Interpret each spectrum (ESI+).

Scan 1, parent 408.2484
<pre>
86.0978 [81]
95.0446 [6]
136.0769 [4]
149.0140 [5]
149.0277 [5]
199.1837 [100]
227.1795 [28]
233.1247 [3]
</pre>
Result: Composition C21H34N3O5+; not identified further. A better scan would help confirm this. Eluted at 10.1 min.

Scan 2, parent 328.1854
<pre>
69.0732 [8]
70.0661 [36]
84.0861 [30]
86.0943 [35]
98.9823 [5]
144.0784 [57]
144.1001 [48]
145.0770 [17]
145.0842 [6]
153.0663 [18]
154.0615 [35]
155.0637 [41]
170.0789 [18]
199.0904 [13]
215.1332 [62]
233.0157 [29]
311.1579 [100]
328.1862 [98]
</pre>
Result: Small ions: 153.0663 C7H9N2O2+, 70.0661 C4H8N+. Eluted at 9.9 min.

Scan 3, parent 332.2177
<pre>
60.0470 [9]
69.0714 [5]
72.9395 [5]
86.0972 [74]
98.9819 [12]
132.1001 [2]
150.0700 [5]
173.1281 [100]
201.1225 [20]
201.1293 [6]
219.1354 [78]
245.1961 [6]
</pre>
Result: [M+H]+ of C15H29N3O5; a weak lead is Leu-Ser-Ile, CCC(C)C(NC(=O)C(CO)NC(=O)C(N)CC(C)C)C(=O)O or something close to it. Estimated probability 0.51. Eluted at 10.2 min.
Assigned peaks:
  86.0972 C5H12N+
  173.1281 C8H17N2O2+
  219.1354 C9H19N2O4+
Ranked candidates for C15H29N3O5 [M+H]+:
  11% Ile-Ser-Ile, CCC(C)C(N)C(=O)NC(CO)C(=O)NC(C(=O)O)C(C)CC
  6% Leu-Ser-Leu, CC(C)CC(N)C(=O)NC(CO)C(=O)NC(CC(C)C)C(=O)O
  4% Ile-Ser-Leu, CCC(C)C(N)C(=O)NC(CO)C(=O)NC(CC(C)C)C(=O)O
  4% Leu-Ser-Ile, CCC(C)C(NC(=O)C(CO)NC(=O)C(N)CC(C)C)C(=O)O
  75% not listed

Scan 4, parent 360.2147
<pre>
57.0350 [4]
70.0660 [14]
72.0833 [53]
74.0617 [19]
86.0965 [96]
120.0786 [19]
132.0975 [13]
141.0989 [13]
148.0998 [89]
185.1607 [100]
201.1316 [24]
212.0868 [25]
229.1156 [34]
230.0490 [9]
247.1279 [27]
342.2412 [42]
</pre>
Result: Best ion formula, uncertain: C16H30N3O6+. A better scan would help confirm this. Eluted at 10.1 min.

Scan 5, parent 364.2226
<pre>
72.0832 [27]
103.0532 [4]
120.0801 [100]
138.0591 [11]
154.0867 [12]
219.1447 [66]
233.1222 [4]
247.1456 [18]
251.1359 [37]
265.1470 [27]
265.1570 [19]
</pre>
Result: Likely formula C19H29N3O4 ([M+H]+, ion C19H30N3O4+). A better scan would help confirm this. Estimated probability 0.76. Eluted at 10.0 min.
Assigned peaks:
  120.0801 C8H10N+
  154.0867 C8H12NO2+
  247.1456 C14H19N2O2+
  265.1470 C18H19NO+•
  265.1570 C17H19N3+•
Ranked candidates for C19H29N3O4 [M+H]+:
  15% Phe-Val-Val, CC(C)C(NC(=O)C(NC(=O)C(N)Cc1ccccc1)C(C)C)C(=O)O
  9% Val-Phe-Val, CC(C)C(N)C(=O)NC(Cc1ccccc1)C(=O)NC(C(=O)O)C(C)C
  76% not listed

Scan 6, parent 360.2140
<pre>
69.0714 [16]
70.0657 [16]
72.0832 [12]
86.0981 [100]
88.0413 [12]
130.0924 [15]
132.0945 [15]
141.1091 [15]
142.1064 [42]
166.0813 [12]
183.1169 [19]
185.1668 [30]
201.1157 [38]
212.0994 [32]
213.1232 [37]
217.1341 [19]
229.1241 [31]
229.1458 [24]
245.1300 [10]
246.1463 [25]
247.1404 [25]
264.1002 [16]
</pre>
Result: Best ion formula, uncertain: C16H30N3O6+. A better scan would help confirm this. Eluted at 10.1 min.

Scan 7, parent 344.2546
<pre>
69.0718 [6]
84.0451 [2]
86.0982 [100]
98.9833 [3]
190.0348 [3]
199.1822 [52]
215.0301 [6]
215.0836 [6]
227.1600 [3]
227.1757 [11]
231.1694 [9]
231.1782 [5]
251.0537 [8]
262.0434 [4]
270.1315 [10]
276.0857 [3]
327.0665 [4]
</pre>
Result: Composition C17H34N3O4+; not identified further. A better scan would help confirm this. Much of the strong signal is not assigned to this ion. Eluted at 9.9 min.

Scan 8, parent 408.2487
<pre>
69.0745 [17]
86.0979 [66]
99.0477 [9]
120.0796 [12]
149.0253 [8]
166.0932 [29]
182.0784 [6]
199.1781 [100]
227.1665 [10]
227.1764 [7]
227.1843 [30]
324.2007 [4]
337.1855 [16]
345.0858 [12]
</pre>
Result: Likely formula C21H33N3O5 ([M+H]+, ion C21H34N3O5+). Eluted at 10.1 min.

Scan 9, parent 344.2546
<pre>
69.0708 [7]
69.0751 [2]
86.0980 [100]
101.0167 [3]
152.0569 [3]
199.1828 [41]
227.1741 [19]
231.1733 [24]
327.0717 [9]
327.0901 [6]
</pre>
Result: Composition C17H34N3O4+; not identified further. A better scan would help confirm this. Much of the strong signal is not assigned to this ion. Eluted at 9.9 min.

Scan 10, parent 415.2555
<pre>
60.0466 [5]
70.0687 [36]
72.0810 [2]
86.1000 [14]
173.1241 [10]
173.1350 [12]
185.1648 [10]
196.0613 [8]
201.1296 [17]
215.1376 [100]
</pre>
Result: Composition C19H35N4O6+; not identified further. A better scan would help confirm this. Eluted at 9.8 min.

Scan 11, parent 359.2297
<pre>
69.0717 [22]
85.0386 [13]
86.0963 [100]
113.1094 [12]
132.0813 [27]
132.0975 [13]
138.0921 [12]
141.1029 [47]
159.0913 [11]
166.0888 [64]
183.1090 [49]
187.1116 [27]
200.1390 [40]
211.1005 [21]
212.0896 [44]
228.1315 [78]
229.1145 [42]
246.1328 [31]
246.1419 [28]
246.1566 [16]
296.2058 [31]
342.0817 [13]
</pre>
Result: Likely formula C16H30N4O5 ([M+H]+, ion C16H31N4O5+). A better scan would help confirm this. Estimated probability 0.92. Eluted at 9.7 min.
Assigned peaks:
  86.0963 C5H12N+
  132.0813 C9H10N+
  138.0921 C8H12NO+
  141.1029 C7H13N2O+
  159.0913 C10H11N2+
  183.1090 C4H15N4O4+
  187.1116 C13H15O+
  200.1390 C9H18N3O2+
  211.1005 C14H13NO+•
  212.0896 C8H12N4O3+•

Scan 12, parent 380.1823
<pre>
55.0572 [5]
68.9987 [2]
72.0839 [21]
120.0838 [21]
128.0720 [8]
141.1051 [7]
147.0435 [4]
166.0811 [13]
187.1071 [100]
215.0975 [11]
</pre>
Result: Likely formula C18H25N3O6 ([M+H]+, ion C18H26N3O6+). A better scan would help confirm this. Estimated probability 0.90. Eluted at 9.9 min.
Assigned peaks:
  187.1071 C8H15N2O3+
Ranked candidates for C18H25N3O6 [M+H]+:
  27% Asp-Val-Phe, CC(C)C(NC(=O)C(N)CC(=O)O)C(=O)NC(Cc1ccccc1)C(=O)O
  10% Val-Asp-Phe, CC(C)C(N)C(=O)NC(CC(=O)O)C(=O)NC(Cc1ccccc1)C(=O)O
  63% not listed

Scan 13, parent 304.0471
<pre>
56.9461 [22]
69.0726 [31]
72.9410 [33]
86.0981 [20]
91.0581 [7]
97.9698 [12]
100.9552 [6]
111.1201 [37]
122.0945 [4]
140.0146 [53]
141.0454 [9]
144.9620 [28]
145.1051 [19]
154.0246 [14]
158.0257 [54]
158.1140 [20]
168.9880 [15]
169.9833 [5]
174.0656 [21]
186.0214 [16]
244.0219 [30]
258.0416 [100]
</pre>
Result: Losses from the precursor: CH2O2 to 258.0416. Small ions: 141.0454 C9H5N2+. Eluted at 9.8 min.

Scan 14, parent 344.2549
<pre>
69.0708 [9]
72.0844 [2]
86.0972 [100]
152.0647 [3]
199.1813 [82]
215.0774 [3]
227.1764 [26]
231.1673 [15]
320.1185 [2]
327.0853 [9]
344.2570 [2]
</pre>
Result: [M+H]+ of C17H33N3O4; a weak lead is Leu-Ile-Val, CCC(C)C(NC(=O)C(N)CC(C)C)C(=O)NC(C(=O)O)C(C)C or something close to it. Estimated probability 0.52. Eluted at 9.9 min.
Assigned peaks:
  69.0708 C5H9+
  86.0972 C5H12N+
  199.1813 C11H23N2O+
  227.1764 C12H23N2O2+
  344.2570 precursor
Ranked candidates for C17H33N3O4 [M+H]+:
  18% Ile-Ile-Val, CCC(C)C(N)C(=O)NC(C(=O)NC(C(=O)O)C(C)C)C(C)CC
  7% Leu-Ile-Val, CCC(C)C(NC(=O)C(N)CC(C)C)C(=O)NC(C(=O)O)C(C)C
  7% Ile-Leu-Val, CCC(C)C(N)C(=O)NC(CC(C)C)C(=O)NC(C(=O)O)C(C)C
  5% Leu-Leu-Val, CC(C)CC(N)C(=O)NC(CC(C)C)C(=O)NC(C(=O)O)C(C)C
  63% not listed

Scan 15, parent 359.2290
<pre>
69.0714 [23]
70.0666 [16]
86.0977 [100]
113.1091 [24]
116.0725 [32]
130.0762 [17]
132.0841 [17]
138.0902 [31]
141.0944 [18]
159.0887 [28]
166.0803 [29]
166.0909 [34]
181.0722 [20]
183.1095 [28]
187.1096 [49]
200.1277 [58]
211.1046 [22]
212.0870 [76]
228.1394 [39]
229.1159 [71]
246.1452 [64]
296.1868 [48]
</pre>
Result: Best ion formula, uncertain: C16H31N4O5+. Eluted at 9.7 min.

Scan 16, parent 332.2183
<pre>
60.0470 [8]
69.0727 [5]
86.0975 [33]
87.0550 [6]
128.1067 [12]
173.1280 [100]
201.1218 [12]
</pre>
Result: Likely formula C15H29N3O5 ([M+H]+, ion C15H30N3O5+). A better scan would help confirm this. Estimated probability 0.90. Eluted at 10.0 min.
Assigned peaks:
  86.0975 C5H12N+
  87.0550 C3H7N2O+
  128.1067 C7H14NO+
  173.1280 C8H17N2O2+
Ranked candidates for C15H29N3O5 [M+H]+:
  9% Ile-Ser-Ile, CCC(C)C(N)C(=O)NC(CO)C(=O)NC(C(=O)O)C(C)CC
  5% Leu-Ser-Leu, CC(C)CC(N)C(=O)NC(CO)C(=O)NC(CC(C)C)C(=O)O
  4% Ile-Ser-Leu, CCC(C)C(N)C(=O)NC(CO)C(=O)NC(CC(C)C)C(=O)O
  3% Leu-Ser-Ile, CCC(C)C(NC(=O)C(CO)NC(=O)C(N)CC(C)C)C(=O)O
  79% not listed

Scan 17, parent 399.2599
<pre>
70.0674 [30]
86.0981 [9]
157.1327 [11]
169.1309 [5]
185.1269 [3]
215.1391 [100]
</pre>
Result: Best ion formula, uncertain: C19H35N4O5+. A better scan would help confirm this. Estimated probability 0.79. Eluted at 10.1 min.
Assigned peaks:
  215.1391 C10H19N2O3+

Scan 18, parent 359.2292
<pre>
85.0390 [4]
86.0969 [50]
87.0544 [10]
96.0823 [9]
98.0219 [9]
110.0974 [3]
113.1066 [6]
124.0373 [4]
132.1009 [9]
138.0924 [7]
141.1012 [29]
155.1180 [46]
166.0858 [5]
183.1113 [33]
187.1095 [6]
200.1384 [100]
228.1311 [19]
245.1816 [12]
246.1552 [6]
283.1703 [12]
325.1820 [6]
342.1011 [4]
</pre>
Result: Composition C16H31N4O5+; not identified further. A better scan would help confirm this. Eluted at 9.9 min.

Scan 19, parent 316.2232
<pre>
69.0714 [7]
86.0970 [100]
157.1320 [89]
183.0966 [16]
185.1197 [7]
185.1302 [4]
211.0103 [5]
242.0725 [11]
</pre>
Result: Composition C15H30N3O4+; not identified further. A better scan would help confirm this. Much of the strong signal is not assigned to this ion. Eluted at 9.7 min.

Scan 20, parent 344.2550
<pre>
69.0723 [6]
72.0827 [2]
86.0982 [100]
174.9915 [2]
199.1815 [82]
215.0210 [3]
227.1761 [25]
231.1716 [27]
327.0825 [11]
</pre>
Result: Likely formula C17H33N3O4 ([M+H]+, ion C17H34N3O4+). A better scan would help confirm this. Estimated probability 0.85. Eluted at 9.9 min.
Assigned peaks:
  199.1815 C11H23N2O+
  227.1761 C12H23N2O2+
  231.1716 C11H23N2O3+

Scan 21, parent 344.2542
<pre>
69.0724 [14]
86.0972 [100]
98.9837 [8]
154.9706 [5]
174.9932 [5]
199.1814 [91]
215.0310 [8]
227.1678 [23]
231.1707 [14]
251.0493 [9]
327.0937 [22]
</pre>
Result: [M+H]+ of C17H33N3O4; a weak lead is Leu-Leu-Val, CC(C)CC(N)C(=O)NC(CC(C)C)C(=O)NC(C(=O)O)C(C)C or something close to it. Estimated probability 0.50. Eluted at 10.0 min.
Assigned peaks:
  86.0972 C5H12N+
  199.1814 C11H23N2O+
  227.1678 C16H21N+•
  231.1707 C11H23N2O3+

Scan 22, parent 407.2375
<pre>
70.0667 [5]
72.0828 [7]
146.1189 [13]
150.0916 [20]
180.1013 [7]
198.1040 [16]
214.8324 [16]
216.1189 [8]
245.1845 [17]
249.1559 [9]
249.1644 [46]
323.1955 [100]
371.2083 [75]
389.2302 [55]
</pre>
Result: Losses from the precursor: C6H10O5 to 245.1845. Small ions: 150.0916 C9H12NO+. Eluted at 10.1 min.

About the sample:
Source given for the study: vinegar
Instrument: Agilent 5977B,  TripleTOF5600
Material: commercial vinegar
Data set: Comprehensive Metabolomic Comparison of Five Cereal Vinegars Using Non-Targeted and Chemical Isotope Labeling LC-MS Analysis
Tags: GC-MS, LC-MS
